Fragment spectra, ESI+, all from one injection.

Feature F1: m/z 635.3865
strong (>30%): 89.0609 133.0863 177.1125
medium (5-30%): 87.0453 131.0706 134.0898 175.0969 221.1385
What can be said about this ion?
Likely HO-PEG14-OH, OCCOCCOCCOCCOCCOCCOCCOCCOCCOCCOCCOCCOCCOCCO (C28H58O15, [M+H]+). Estimated probability 0.81. It comes off at 3.9 min.
Fragment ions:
- 87.0453: C4H7O2+
- 89.0609: C4H9O2+ (piece *CCOCCO)
- 131.0706: C6H11O3+
- 175.0969: C8H15O4+
- 221.1385: C10H21O5+ (piece *CCOCCOCCOCCOCCO)
Ranked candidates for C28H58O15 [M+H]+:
- HO-PEG14-OH, OCCOCCOCCOCCOCCOCCOCCOCCOCCOCCOCCOCCOCCOCCO 0.81
- something else 0.19

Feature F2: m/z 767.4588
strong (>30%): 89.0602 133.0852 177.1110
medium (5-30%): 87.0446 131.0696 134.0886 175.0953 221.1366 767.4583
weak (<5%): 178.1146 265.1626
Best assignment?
[M+H]+ of C34H70O18; best candidate, uncertain: HO-PEG17-OH, OCCOCCOCCOCCOCCOCCOCCOCCOCCOCCOCCOCCOCCOCCOCCOCCOCCO. Likely class: Organooxygen compounds. Estimated probability 0.55. It comes off at 4.1 min.
Fragment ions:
- 87.0446: C4H7O2+
- 89.0602: C4H9O2+
- 131.0696: C6H11O3+
- 767.4583: precursor
Ranked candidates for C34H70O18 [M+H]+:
- HO-PEG17-OH, OCCOCCOCCOCCOCCOCCOCCOCCOCCOCCOCCOCCOCCOCCOCCOCCOCCO 0.55
- something else 0.45

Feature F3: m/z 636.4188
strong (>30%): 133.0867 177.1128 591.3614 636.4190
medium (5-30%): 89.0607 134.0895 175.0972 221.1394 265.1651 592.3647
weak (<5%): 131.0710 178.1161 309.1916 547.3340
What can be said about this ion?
Likely formula C28H58O14 ([M+NH4]+, ion C28H62NO14+). Estimated probability 0.75. It comes off at 3.9 min.
Fragment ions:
- 89.0607: C4H9O2+
- 131.0710: C6H11O3+
- 175.0972: C8H15O4+
- 221.1394: C10H21O5+
- 265.1651: C12H25O6+
- 309.1916: C14H29O7+
- 547.3340: C24H51O13+
- 591.3614: C26H55O14+
- 636.4190: precursor
Ranked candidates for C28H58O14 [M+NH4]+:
- CCOCCOCCOCCOCCOCCOCCOCCOCCOCCOCCOCCOCCOCCO 0.44
- something else 0.56

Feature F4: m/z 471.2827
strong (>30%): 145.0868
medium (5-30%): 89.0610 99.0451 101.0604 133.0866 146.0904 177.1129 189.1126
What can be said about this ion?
Best ion formula, uncertain: C21H43O11+. Estimated probability 0.51. It comes off at 3.8 min.
Fragment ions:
- 89.0610: C4H9O2+
- 99.0451: C5H7O2+
- 101.0604: C5H9O2+
- 145.0868: C7H13O3+
- 189.1126: C9H17O4+

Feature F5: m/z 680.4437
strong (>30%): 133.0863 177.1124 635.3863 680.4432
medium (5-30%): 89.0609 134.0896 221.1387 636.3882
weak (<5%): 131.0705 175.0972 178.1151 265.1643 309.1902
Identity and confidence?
[M+NH4]+ of C30H62O15; a weak lead is OCCOCCOCCOCCOCCOCCOCCCCOCCOCCOCCOCCOCCOCCOCCO or something close to it. Estimated probability 0.51. It comes off at 4.0 min.
Fragment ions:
- 89.0609: C4H9O2+
- 131.0705: C6H11O3+
- 175.0972: C8H15O4+
- 221.1387: C10H21O5+
- 265.1643: C12H25O6+
- 309.1902: C14H29O7+
- 635.3863: C28H59O15+
- 680.4432: precursor
Ranked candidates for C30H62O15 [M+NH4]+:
- CCOCCOCCOCCOCCOCCOCCOCCOCCOCCOCCOCCOCCOCCOCCO 0.30
- OCCOCCOCCOCCOCCOCCOCCCCOCCOCCOCCOCCOCCOCCOCCO 0.17
- something else 0.53

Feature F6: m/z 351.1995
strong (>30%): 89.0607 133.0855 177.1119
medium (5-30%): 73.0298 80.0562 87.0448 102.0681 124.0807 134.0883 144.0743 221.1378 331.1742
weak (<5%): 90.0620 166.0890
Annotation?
Small ions: 89.0607 C4H9O2+, 87.0448 C4H7O2+. Often a marker: 89.0607 (polyethylene glycol unit); isomers are possible. Tentative formulas, best first: C16H31O8+, score 0.15. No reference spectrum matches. It comes off at 4.0 min.

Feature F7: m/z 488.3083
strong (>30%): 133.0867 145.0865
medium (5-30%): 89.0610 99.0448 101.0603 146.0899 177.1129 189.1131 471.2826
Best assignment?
[M+NH4]+ of C21H42O11; best candidate, uncertain: CCOC(=O)CCOCCOCCOCCOCCOCCOCCOCCOCCO. Estimated probability 0.64. It comes off at 3.8 min.
Fragment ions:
- 89.0610: C4H9O2+
- 99.0448: C5H7O2+
- 101.0603: C5H9O2+
- 145.0865: C7H13O3+
- 189.1131: C9H17O4+
- 471.2826: C21H43O11+
Ranked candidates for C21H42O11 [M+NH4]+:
- CCOC(=O)CCOCCOCCOCCOCCOCCOCCOCCOCCO 0.64
- something else 0.36

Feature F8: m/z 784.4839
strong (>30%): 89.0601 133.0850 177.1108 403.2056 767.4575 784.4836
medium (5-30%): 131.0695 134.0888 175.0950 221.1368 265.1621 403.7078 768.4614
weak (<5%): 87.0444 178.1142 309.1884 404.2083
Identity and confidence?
Neutral losses: NH3 to 767.4575. Small ions: 89.0601 C4H9O2+. Often a marker: 89.0601 (polyethylene glycol unit); isomers are possible. No formula scored well. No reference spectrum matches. It comes off at 4.2 min.

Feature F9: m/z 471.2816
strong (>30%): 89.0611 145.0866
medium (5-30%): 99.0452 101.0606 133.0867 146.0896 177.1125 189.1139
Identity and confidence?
Best ion formula, uncertain: C21H43O11+. Estimated probability 0.51. It comes off at 3.8 min.
Fragment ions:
- 89.0611: C4H9O2+
- 99.0452: C5H7O2+
- 101.0606: C5H9O2+
- 145.0866: C7H13O3+
- 189.1139: C9H17O4+

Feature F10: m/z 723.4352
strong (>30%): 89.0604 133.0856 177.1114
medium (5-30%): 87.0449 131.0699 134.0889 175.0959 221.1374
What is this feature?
[M+H]+ of C32H66O17; best candidate, uncertain: HO-PEG16-OH, OCCOCCOCCOCCOCCOCCOCCOCCOCCOCCOCCOCCOCCOCCOCCOCCO. Likely class: Organooxygen compounds. Estimated probability 0.69. It comes off at 4.1 min.
Fragment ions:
- 87.0449: C4H7O2+
- 89.0604: C4H9O2+
- 131.0699: C6H11O3+
- 175.0959: C8H15O4+
Ranked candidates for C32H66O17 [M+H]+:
- HO-PEG16-OH, OCCOCCOCCOCCOCCOCCOCCOCCOCCOCCOCCOCCOCCOCCOCCOCCO 0.69
- something else 0.31

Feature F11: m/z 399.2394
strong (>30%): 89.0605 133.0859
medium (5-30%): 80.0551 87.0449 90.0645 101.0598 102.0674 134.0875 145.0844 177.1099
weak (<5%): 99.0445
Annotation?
Small ions: 89.0605 C4H9O2+, 87.0449 C4H7O2+. Often a marker: 89.0605 (polyethylene glycol unit); isomers are possible. No formula scored well. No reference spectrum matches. It comes off at 4.1 min.

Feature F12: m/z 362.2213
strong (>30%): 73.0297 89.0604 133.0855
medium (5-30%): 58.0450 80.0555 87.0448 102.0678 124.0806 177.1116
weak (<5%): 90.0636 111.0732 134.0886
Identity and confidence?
Small ions: 89.0604 C4H9O2+, 87.0448 C4H7O2+. Often a marker: 89.0604 (polyethylene glycol unit); isomers are possible. No formula scored well. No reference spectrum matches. It comes off at 4.1 min.

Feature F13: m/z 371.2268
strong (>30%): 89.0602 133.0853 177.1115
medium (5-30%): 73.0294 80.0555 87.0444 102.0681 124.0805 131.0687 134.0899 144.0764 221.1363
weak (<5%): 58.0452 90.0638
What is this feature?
Likely Octaethylene glycol, OCCOCCOCCOCCOCCOCCOCCOCCO or a close isomer (C16H34O9, [M+H]+). Estimated probability 0.89. It comes off at 4.1 min.
Fragment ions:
- 73.0294: C3H5O2+
- 87.0444: C4H7O2+
- 89.0602: C4H9O2+
Ranked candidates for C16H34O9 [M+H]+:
- Octaethylene glycol, OCCOCCOCCOCCOCCOCCOCCOCCO 0.44
- something else 0.56

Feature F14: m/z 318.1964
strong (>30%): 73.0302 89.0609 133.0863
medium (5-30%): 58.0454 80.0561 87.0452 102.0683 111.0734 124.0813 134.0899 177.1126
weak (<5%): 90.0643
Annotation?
Small ions: 89.0609 C4H9O2+, 87.0452 C4H7O2+. Often a marker: 89.0609 (polyethylene glycol unit); isomers are possible. No formula scored well. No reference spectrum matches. It comes off at 3.9 min.

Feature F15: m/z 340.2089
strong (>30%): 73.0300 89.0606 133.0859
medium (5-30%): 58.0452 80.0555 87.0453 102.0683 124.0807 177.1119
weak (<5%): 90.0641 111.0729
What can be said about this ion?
Small ions: 89.0606 C4H9O2+, 87.0453 C4H7O2+. Often a marker: 89.0606 (polyethylene glycol unit); isomers are possible. No formula scored well. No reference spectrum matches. It comes off at 4.0 min.

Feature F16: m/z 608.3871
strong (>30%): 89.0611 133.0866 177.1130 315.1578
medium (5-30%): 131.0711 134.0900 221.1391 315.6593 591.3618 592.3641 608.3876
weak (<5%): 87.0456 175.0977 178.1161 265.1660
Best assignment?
Likely HO-PEG13-OH, OCCOCCOCCOCCOCCOCCOCCOCCOCCOCCOCCOCCOCCO (C26H54O14, [M+NH4]+). Likely class: Organooxygen compounds. Estimated probability 0.73. It comes off at 3.9 min.
Fragment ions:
- 131.0711: C6H11O3+
- 175.0977: C8H15O4+
- 221.1391: C10H21O5+ (piece *CCOCCOCCOCCOCCO)
- 265.1660: C12H25O6+ (piece *CCOCCOCCOCCOCCOCCO)
- 591.3618: C26H55O14+
- 608.3876: precursor
Ranked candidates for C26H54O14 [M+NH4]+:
- HO-PEG13-OH, OCCOCCOCCOCCOCCOCCOCCOCCOCCOCCOCCOCCOCCO 0.73
- something else 0.27

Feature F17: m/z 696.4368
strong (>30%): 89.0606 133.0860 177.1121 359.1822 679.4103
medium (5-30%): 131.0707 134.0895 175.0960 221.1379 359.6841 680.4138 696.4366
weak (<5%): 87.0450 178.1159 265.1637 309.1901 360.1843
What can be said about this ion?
Likely HO-PEG15-OH, OCCOCCOCCOCCOCCOCCOCCOCCOCCOCCOCCOCCOCCOCCOCCO (C30H62O16, [M+NH4]+). Estimated probability 0.74. It comes off at 4.0 min.
Fragment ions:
- 87.0450: C4H7O2+
- 89.0606: C4H9O2+ (piece *CCOCCO)
- 131.0707: C6H11O3+
- 175.0960: C8H15O4+
- 221.1379: C10H21O5+ (piece *CCOCCOCCOCCOCCO)
- 265.1637: C12H25O6+ (piece *CCOCCOCCOCCOCCOCCO)
- 309.1901: C14H29O7+ (piece *CCOCCOCCOCCOCCOCCOCCO)
- 679.4103: C30H63O16+
- 696.4366: precursor
Ranked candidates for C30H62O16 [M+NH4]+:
- HO-PEG15-OH, OCCOCCOCCOCCOCCOCCOCCOCCOCCOCCOCCOCCOCCOCCOCCO 0.74
- something else 0.26

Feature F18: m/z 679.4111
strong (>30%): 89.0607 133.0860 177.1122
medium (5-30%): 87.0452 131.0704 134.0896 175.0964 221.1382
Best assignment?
[M+H]+ of C30H62O16; best candidate, uncertain: HO-PEG15-OH, OCCOCCOCCOCCOCCOCCOCCOCCOCCOCCOCCOCCOCCOCCOCCO. Likely class: Organooxygen compounds. Estimated probability 0.69. It comes off at 4.0 min.
Fragment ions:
- 87.0452: C4H7O2+
- 89.0607: C4H9O2+
- 131.0704: C6H11O3+
- 175.0964: C8H15O4+
- 221.1382: C10H21O5+
Ranked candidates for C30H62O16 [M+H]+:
- HO-PEG15-OH, OCCOCCOCCOCCOCCOCCOCCOCCOCCOCCOCCOCCOCCOCCOCCO 0.69
- something else 0.31

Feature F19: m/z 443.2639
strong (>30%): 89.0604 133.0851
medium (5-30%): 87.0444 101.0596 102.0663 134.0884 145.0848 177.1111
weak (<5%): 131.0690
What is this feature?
Best ion formula, uncertain: C23H39O8+. The call may need more than this one scan. It comes off at 4.1 min.

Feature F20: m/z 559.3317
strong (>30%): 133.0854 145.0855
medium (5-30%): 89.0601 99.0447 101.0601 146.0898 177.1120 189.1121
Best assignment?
[M+H]+ of C25H50O13; best candidate, uncertain: CCOC(=O)CCOCCOCCOCCOCCOCCOCCOCCOCCOCCOCCO. Estimated probability 0.54. It comes off at 4.0 min.
Fragment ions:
- 89.0601: C4H9O2+
- 99.0447: C5H7O2+
- 101.0601: C5H9O2+
- 145.0855: C7H13O3+
- 189.1121: C9H17O4+
Ranked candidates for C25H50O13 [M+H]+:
- CCOC(=O)CCOCCOCCOCCOCCOCCOCCOCCOCCOCCOCCO 0.54
- OCCOCCOCCOCCOCCOCCOCCOCCOCCOCCOCCOCC1CO1 0.03
- something else 0.43

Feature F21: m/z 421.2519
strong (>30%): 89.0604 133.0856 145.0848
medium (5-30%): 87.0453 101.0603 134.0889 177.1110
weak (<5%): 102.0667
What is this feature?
Small ions: 89.0604 C4H9O2+, 87.0453 C4H7O2+. Often a marker: 89.0604 (polyethylene glycol unit); isomers are possible. No formula scored well. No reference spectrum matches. It comes off at 4.1 min.

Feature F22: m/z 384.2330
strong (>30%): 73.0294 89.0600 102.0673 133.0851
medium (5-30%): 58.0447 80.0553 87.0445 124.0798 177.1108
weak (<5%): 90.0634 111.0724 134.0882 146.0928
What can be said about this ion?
Small ions: 89.0600 C4H9O2+, 87.0445 C4H7O2+, 73.0294 C3H5O2+. Often a marker: 89.0600 (polyethylene glycol unit); isomers are possible. No formula scored well. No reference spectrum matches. It comes off at 4.2 min.

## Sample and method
Source given for the study: food metagenome
Acquired on: maXis
Sample: extract: ethanol-water; method: C18 reverse phase, positive ESI, maXis Impact HD
Dataset: GFOP - Food - Plate1-26;28
